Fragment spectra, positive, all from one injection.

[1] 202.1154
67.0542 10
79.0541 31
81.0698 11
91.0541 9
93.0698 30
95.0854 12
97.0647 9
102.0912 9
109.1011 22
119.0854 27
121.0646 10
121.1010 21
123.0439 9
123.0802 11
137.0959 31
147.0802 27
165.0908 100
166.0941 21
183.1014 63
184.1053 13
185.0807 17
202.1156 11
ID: C10H17O4+; most likely C10H16O4 as [M+H]+. No structure assigned. The selected precursor is its M+1 isotope peak. Elutes at 130 s.

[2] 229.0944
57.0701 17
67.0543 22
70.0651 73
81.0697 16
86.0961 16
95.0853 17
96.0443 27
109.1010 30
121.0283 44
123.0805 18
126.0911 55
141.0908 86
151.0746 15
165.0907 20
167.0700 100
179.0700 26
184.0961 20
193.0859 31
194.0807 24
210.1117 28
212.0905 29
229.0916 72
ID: Small ions: 126.0911 C7H12NO+, 123.0805 C8H11O+, 109.1010 C8H13+, 96.0443 C5H6NO+, 95.0853 C7H11+, 70.0651 C4H8N+, 67.0543 C5H7+, 57.0701 C4H9+. Elutes at 131 s.

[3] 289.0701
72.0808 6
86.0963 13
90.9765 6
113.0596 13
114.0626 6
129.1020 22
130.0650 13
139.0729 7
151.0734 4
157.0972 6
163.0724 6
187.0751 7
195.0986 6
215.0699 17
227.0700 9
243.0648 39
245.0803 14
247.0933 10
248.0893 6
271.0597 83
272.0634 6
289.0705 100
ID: Losses from the precursor: H2O to 271.0597, CO2 to 245.0803, CH2O2 to 243.0648, C2H2O3 to 215.0699. Small ions: 157.0972 C7H13N2O2+, 130.0650 C9H8N+, 129.1020 C6H13N2O+, 113.0596 C6H9O2+, 86.0963 C5H12N+, 72.0808 C4H10N+. Formula candidates: C13H15ClN2NaO2+ 0.10. Elutes at 132 s.

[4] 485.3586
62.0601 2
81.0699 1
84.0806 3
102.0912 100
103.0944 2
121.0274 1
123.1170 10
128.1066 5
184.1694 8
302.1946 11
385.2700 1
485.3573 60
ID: Peaks explained: 302.1946 C15H28NO5+, 102.0912 C5H12NO+. [M+H]+ of C26H48N2O6, probably CC1(C)CC(OC(=O)CCC(=O)OC2CC(C)(C)N(CCO)C(C)(C)C2)CC(C)(C)N1CCO. Likely class: Piperidines. Elutes at 132 s.
Possible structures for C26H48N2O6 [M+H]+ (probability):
  CC1(C)CC(OC(=O)CCC(=O)OC2CC(C)(C)N(CCO)C(C)(C)C2)CC(C)(C)N1CCO, p=0.72
  CCON1C(C)(C)CC(OC(=O)CCC(=O)OC2CC(C)(C)N(OCC)C(C)(C)C2)CC1(C)C, p=0.04
  other, p=0.24

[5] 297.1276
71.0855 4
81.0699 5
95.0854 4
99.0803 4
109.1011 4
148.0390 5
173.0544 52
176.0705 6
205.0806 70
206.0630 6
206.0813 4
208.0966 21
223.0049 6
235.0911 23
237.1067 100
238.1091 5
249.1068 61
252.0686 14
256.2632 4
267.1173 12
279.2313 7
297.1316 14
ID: Losses from the precursor: CH2O to 267.1173, C2H4O2 to 237.1067. Best ion formula, uncertain: C9H18N6NaO4+. A better scan would help confirm this. Elutes at 133 s.
Possible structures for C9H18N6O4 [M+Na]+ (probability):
  COCN(CO)c1nc(N)nc(N(CO)COC)n1 (in silico), p=0.08
  COCN(COC)c1nc(N)nc(N(CO)CO)n1, p=0.05
  COCNc1nc(NCOC)nc(N(CO)CO)n1, p=0.04
  other, p=0.83

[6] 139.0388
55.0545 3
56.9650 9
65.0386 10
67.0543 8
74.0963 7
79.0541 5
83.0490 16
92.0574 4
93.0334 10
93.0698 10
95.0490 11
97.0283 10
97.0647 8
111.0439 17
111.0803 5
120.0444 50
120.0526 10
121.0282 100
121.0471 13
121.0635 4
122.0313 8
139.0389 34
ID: Losses from the precursor: H2O to 121.0282, CO to 111.0439, CO2 to 95.0490. C7H7O3+; most likely C7H6O3 as [M+H]+. No structure assigned. Elutes at 133 s.
Possible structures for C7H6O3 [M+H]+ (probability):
  3-(furan-2-yl)prop-2-enoic acid, O=C(O)C=Cc1ccco1, p=0.07
  5-(2-oxopropylidene)furan-2-one, CC(=O)C=C1C=CC(=O)O1, p=0.05
  other, p=0.88

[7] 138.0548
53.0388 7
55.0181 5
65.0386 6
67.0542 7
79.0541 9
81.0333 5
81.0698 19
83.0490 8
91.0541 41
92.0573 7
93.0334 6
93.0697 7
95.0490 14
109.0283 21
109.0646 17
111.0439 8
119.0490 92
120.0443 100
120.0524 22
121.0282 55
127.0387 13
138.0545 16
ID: Losses from the precursor: NH3 to 121.0282, H2O to 120.0443, HNCO to 95.0490. The ion is C7H8NO2+. Elutes at 134 s.

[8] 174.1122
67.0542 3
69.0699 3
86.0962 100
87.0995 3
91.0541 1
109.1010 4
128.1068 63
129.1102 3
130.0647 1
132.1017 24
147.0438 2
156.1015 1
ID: Losses from the precursor: C2H2O to 132.1017, CH2O2 to 128.1068. Main product ions: 132.1017 C6H14NO2+, 128.1068 C7H14NO+, 86.0962 C5H12N+. Tentatively N-acetyl-l-leucine, CC(=O)NC(CC(C)C)C(=O)O or a related isomer (C8H15NO3, [M+H]+). Likely class: Carboxylic acids and derivatives. Elutes at 134 s.
Possible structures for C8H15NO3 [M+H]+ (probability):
  N-acetyl-l-leucine, CC(=O)NC(CC(C)C)C(=O)O, p=0.64
  N-Acetyl-allo-isoleucine, CCC(C)C(NC(C)=O)C(=O)O, p=0.06
  N-acetyl-d-norleucine, CCCCC(NC(C)=O)C(=O)O, p=0.06
  other, p=0.24

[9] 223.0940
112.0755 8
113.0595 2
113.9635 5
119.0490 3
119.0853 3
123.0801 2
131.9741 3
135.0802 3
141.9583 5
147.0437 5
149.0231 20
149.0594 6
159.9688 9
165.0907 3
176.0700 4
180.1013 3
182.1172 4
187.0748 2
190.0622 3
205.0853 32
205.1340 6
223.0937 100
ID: Best ion formula, uncertain: C10H16NaO4+. A better scan would help confirm this. Elutes at 137 s.

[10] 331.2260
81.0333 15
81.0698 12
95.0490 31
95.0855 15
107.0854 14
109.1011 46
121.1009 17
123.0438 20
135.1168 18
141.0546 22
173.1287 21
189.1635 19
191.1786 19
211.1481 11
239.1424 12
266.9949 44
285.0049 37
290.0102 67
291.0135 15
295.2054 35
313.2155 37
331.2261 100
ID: Losses from the precursor: H2O to 313.2155, 2 H2O to 295.2054. C21H31O3+; most likely C21H30O3 as [M+H]+. No structure assigned. Elutes at 137 s.

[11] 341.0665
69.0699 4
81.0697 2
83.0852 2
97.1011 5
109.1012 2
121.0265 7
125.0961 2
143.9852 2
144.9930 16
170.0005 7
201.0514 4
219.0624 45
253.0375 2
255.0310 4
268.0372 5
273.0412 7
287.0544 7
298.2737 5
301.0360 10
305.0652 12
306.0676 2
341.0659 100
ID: C13H18NaO7S+; most likely C13H18O7S as [M+Na]+. No structure assigned. A better scan would help confirm this. Elutes at 138 s.

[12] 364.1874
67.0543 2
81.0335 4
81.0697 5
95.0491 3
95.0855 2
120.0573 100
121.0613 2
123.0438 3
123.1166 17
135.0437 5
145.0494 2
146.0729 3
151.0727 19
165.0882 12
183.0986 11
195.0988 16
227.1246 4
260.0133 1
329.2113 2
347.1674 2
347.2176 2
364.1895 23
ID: C17H31ClNO5+; most likely C17H30ClNO5 as [M+H]+. No structure assigned. Elutes at 139 s.
Possible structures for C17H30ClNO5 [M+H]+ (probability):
  CC1(C)CC(OC(=O)CCC(=O)OCCO)CC(C)(C)N1CCCl (in silico), p=0.18
  other, p=0.82

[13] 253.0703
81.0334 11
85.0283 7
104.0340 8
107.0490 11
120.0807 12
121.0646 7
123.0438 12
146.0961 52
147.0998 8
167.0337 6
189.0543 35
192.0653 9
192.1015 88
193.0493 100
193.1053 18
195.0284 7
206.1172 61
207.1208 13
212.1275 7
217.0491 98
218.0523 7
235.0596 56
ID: Losses from the precursor: H2O to 235.0596, 2 H2O to 217.0491, C2H4O2 to 193.0493, CH2O2 + H2O to 189.0543. Small ions: 123.0438 C7H7O2+, 121.0646 C8H9O+, 107.0490 C7H7O+, 104.0340 C3H6NO3+, 85.0283 C4H5O2+, 81.0334 C5H5O+. Elutes at 139 s.

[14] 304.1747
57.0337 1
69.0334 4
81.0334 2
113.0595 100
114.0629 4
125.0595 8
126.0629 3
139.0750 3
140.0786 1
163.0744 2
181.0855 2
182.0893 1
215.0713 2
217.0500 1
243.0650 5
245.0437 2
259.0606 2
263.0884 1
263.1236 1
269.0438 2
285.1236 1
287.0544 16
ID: Fragments: 125.0595 C7H9O2+, 113.0595 C6H9O2+. [M+NH4]+ of C14H22O6; best candidate, uncertain: C=C(C)C(=O)OCCOCCOCCOC(=O)C(=C)C. Likely class: Carboxylic acids and derivatives. Elutes at 140 s.
Possible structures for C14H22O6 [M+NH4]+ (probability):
  C=C(C)C(=O)OCCOCCOCCOC(=O)C(=C)C, p=0.63
  other, p=0.37

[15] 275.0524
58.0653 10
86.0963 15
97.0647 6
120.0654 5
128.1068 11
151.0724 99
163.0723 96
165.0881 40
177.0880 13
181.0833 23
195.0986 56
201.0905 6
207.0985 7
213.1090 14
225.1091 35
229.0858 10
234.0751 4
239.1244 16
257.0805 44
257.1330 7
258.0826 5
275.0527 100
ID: Small ions: 97.0647 C6H9O+, 58.0653 C3H8N+. Elutes at 141 s.

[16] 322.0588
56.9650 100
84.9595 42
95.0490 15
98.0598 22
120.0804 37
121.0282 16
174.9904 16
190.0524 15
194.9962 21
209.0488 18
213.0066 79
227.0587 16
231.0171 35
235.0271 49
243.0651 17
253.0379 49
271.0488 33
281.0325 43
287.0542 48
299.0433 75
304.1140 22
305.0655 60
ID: Likely calcium adduct ion: CaC13H16NO6+. Elutes at 142 s.

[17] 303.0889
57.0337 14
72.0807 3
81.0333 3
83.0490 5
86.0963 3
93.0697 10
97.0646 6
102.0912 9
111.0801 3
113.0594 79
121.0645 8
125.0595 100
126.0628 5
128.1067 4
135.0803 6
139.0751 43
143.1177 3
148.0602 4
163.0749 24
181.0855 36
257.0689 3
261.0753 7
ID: Small ions: 139.0751 C8H11O2+, 135.0803 C9H11O+, 125.0595 C7H9O2+, 121.0645 C8H9O+, 113.0594 C6H9O2+, 102.0912 C5H12NO+, 93.0697 C7H9+, 57.0337 C3H5O+. Elutes at 143 s.

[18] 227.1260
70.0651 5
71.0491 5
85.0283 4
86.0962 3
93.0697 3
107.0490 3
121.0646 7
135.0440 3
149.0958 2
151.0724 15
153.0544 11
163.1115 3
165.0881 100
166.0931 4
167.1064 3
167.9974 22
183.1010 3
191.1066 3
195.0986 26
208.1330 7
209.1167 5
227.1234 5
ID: Small ions: 153.0544 C8H9O3+, 121.0646 C8H9O+, 71.0491 C4H7O+. Elutes at 144 s.

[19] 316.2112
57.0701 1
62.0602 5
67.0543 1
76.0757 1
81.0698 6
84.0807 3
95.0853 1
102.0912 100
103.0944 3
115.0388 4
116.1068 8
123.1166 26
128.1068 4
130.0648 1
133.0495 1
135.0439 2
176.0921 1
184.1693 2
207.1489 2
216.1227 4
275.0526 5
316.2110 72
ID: Tentatively COC(=O)CCC(=O)OCCN1C(C)(C)CC(O)CC1(C)C or a related isomer (C16H29NO5, [M+H]+). Likely class: Fatty Acyls. Elutes at 144 s.
Possible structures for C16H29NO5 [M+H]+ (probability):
  COC(=O)CCC(=O)OCCN1C(C)(C)CC(O)CC1(C)C, p=0.21
  C=C(CC(=O)OC)OOCCN1C(C)(C)CC(O)CC1(C)C, p=0.06
  COC(=O)CCC(=O)OCCN1C(C)(C)CCC(O)C1(C)C, p=0.05
  COC(=O)CCC(=O)OC1CC(C)(C)N(CCO)C(C)(C)C1 (in silico), p=0.03
  other, p=0.65

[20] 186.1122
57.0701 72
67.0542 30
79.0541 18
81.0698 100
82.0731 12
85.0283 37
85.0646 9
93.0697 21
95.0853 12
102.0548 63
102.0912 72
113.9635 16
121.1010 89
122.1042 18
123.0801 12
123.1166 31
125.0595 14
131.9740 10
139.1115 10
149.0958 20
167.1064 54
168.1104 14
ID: Losses from the precursor: C5H7NO3 to 57.0701. C9H16NO3+; most likely C9H15NO3 as [M+H]+. No structure assigned. A better scan would help confirm this. Elutes at 144 s.
Possible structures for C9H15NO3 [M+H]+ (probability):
  CC(=O)CC(=O)NC(=O)CC(C)C (in silico), p=0.06
  2-methyl-N-(3-oxobutanoyl)butanamide, CCC(C)C(=O)NC(=O)CC(C)=O, p=0.05
  N-(3-oxobutanoyl)pentanamide, CCCCC(=O)NC(=O)CC(C)=O, p=0.04
  other, p=0.85

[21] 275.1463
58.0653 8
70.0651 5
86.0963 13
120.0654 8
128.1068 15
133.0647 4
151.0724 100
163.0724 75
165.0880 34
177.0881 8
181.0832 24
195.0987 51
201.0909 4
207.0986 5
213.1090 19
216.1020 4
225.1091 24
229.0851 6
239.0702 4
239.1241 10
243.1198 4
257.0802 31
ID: Best ion formula, uncertain: C9H19N6O4+. Elutes at 144 s.
Possible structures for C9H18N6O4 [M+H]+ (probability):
  COCN(CO)c1nc(N)nc(N(CO)COC)n1 (in silico), p=0.09
  COCN(COC)c1nc(N)nc(N(CO)CO)n1, p=0.07
  COCNc1nc(NCOC)nc(N(CO)CO)n1, p=0.04
  other, p=0.80

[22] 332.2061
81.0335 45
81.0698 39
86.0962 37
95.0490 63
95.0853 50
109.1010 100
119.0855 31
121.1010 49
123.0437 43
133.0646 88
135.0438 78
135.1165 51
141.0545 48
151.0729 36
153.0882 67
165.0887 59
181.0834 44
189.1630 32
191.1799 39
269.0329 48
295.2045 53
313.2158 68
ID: Best ion formula, uncertain: C16H30NO6+. A better scan would help confirm this. Elutes at 145 s.

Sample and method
Instrument: Q Exactive
Sample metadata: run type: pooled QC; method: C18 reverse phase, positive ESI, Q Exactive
Project: Chemical and Genetic Fungal Diversity
